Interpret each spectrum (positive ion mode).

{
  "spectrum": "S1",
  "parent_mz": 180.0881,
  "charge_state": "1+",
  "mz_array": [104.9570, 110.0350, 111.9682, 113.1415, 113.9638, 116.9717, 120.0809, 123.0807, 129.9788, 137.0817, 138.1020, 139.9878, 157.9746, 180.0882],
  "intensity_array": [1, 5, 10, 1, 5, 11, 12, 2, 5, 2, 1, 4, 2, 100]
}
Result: Losses from the precursor: HNCO to 137.0817. Fragments with one fitting formula: 123.0807 C8H11O+, 120.0809 C8H10N+, 110.0350 C4H4N3O+. Often a marker: 120.0809 (phenylalanine immonium); isomers are possible. Retention 2.7 min.

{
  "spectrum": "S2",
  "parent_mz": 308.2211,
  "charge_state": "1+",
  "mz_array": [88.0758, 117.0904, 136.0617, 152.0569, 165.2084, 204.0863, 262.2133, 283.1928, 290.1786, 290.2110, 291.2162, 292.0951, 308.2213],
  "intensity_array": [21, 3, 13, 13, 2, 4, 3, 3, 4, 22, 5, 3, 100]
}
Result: Best ion formula, uncertain: C18H30NO3+. A better scan would help confirm this. Retention 2.6 min.

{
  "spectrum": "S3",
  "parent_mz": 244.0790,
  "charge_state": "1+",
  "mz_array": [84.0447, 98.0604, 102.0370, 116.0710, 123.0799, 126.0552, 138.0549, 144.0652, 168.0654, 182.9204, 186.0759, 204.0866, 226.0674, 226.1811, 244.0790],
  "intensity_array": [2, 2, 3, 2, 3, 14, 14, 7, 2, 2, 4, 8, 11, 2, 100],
  "ion": ["C4H6NO+", "C5H8NO+", "", "C5H10NO2+", "C8H11O+", "C6H8NO2+", "C7H8NO2+", "C6H10NO3+", "C8H10NO3+ loss of H5NaO3", "", "C8H12NO4+ loss of H3NaO2", "C8H14NO5+ loss of HNaO", "", "", "precursor"]
}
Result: Likely N-acetylglucosamine, CC(=O)NC1C(O)OC(CO)C(O)C1O or a close isomer (C8H15NO6, [M+Na]+). Likely class: Organooxygen compounds. Retention 2.5 min.
Ranked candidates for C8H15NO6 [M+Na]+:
N-acetylglucosamine, CC(=O)NC1C(O)OC(CO)C(O)C1O, p=0.26
N-Acetyl-D-Mannosamine, CC(=O)NC(C=O)C(O)C(O)C(O)CO, p=0.10
CC(=O)NC1C(O)C(O)OC(CO)C1O, p=0.03
CN(C=O)C1C(O)OC(CO)C(O)C1O, p=0.03
something else, p=0.58

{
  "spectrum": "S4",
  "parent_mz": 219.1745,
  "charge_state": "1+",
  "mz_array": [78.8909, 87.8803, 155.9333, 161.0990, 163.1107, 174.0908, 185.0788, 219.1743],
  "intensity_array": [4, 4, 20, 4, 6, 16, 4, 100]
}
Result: Best ion formula, uncertain: C15H23O+. A better scan would help confirm this. Retention 2.5 min.

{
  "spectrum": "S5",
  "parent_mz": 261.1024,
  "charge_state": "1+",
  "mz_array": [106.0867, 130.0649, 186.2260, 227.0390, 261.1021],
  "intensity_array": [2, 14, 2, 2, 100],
  "ion": ["", "C9H8N+", "", "", "precursor"]
}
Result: C17H13N2O+; most likely C17H12N2O as [M+H]+. No structure assigned. Retention 2.6 min.

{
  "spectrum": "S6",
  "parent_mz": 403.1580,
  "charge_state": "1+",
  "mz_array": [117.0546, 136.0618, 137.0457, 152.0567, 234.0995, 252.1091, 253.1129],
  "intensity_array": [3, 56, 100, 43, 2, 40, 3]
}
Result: Tentative formulas, best first: C14H23N6O8+ (87% of fragment height). Fragments with one fitting formula: 137.0457 C5H5N4O+, 136.0618 C5H6N5+. Often a marker: 136.0618 (protonated adenine); isomers are possible. Retention 2.7 min.

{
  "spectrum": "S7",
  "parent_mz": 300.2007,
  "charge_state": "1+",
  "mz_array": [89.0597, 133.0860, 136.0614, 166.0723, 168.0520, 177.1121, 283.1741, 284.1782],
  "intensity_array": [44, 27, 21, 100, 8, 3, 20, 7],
  "ion": ["C4H9O2+", "C6H13O3+", "", "", "", "", "C12H27O7+ loss of NH3", ""]
}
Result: Ion formula C12H30NO7+; adduct and structure open. Retention 2.8 min.

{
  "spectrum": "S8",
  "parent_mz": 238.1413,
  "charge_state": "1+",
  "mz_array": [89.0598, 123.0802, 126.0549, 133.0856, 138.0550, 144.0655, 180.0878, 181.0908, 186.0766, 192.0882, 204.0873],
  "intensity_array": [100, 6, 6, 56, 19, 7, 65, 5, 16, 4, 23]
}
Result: Fragments with one fitting formula: 144.0655 C6H10NO3+, 89.0598 C4H9O2+. Often a marker: 89.0598 (polyethylene glycol unit); isomers are possible. Retention 2.5 min.

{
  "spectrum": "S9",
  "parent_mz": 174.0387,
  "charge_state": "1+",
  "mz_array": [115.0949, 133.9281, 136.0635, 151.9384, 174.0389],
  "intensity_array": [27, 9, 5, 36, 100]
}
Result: Likely inorganic or metal-containing ion. A better scan would help confirm this. Retention 2.7 min.

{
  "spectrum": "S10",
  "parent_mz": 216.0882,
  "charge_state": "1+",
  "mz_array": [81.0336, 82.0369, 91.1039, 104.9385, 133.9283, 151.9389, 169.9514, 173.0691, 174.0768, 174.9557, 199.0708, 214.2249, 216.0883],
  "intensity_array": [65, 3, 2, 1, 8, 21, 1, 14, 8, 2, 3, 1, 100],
  "ion": ["C5H5O+", "", "", "", "", "", "", "C8H7N5+•", "C8H8N5+ loss of C2H2O", "", "", "", "precursor"]
}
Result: Likely kinetin, c1coc(CNc2[nH]cnc3ncnc2-3)c1 or a close isomer (C10H9N5O, [M+H]+). Likely class: Imidazopyrimidines. Retention 2.5 min.
Ranked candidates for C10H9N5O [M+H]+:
kinetin, c1coc(CNc2[nH]cnc3ncnc2-3)c1, p=0.37
N-(furan-2-ylmethyl)-1H-pyrazolo[5,4-d]pyrimidin-4-amine, c1coc(CN=c2ncnc3[nH][nH]cc2-3)c1, p=0.04
3-(furan-2-ylmethyl)-7H-purin-6-imine, N=c1ncn(Cc2ccco2)c2nc[nH]c12, p=0.04
something else, p=0.55

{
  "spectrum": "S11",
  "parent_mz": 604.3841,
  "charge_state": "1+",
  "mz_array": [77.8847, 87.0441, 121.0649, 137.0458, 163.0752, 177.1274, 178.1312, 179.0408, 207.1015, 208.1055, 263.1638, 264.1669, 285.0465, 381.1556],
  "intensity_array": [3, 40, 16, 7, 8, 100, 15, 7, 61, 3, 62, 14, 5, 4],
  "ion": ["", "C4H7O2+", "C8H9O+", "", "C10H11O2+", "C12H17O+ (piece *Cc1cc(C)c(O)c(C(C)(C)C)c1)", "", "", "C12H15O3+", "", "C16H23O3+ (piece *CCOC(=O)CCc1cc(C)c(O)c(C(C)(C)C)c1)", "", "", ""]
}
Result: Likely Cc1cc(CCC(=O)OCCOCCOCCOC(=O)CCc2cc(C)c(O)c(C(C)(C)C)c2)cc(C(C)(C)C)c1O (C34H50O8, [M+NH4]+). Likely class: Benzene and substituted derivatives. Retention 2.5 min.
Ranked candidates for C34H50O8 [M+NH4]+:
Cc1cc(CCC(=O)OCCOCCOCCOC(=O)CCc2cc(C)c(O)c(C(C)(C)C)c2)cc(C(C)(C)C)c1O, p=0.85
something else, p=0.15

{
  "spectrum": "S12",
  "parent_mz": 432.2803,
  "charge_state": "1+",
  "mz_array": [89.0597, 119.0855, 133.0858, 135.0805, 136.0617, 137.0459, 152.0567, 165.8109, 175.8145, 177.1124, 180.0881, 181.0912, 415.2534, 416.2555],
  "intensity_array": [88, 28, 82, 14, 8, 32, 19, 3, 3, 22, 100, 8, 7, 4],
  "ion": ["C4H9O2+", "C9H11+", "C6H13O3+", "C9H11O+", "", "", "", "", "", "C8H17O4+", "", "", "C18H39O10+ loss of NH3", ""]
}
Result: Ion formula C18H42NO10+; adduct and structure open. Likely class: Organooxygen compounds. Retention 2.5 min.

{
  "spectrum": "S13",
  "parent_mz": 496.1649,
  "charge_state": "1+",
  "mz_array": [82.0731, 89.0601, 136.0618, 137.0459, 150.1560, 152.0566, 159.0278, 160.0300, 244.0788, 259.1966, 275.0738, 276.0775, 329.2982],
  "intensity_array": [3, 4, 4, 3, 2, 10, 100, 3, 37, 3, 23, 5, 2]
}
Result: Unassigned. Retention 2.5 min.

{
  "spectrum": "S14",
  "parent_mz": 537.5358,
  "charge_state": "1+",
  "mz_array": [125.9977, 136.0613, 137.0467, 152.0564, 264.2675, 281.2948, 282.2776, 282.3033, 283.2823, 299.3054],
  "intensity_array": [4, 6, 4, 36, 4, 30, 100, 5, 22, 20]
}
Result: Best ion formula, uncertain: C34H69N2O2+. A better scan would help confirm this. Retention 2.6 min.

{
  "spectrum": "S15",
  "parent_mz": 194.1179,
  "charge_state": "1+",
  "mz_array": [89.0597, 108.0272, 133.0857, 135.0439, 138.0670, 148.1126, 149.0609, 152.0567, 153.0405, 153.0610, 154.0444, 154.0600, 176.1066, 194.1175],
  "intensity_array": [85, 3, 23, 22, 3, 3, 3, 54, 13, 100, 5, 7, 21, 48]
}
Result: Ion formula C11H16NO2+; adduct and structure open. Much of the strong signal is not assigned to this ion. Retention 2.8 min.

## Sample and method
Source: Homo sapiens
MS platform: Q Exactive
Aspergillus reads: absent
Treatment: tobramycin
Method: HILIC positive DDA Q Exactive
Clinical group: cystic fibrosis
Material: sputum
Extract: methanol, then water/methanol 4:1
Study: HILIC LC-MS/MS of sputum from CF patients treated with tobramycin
Keywords: Cystic fibrosis, HILIC, Sputum
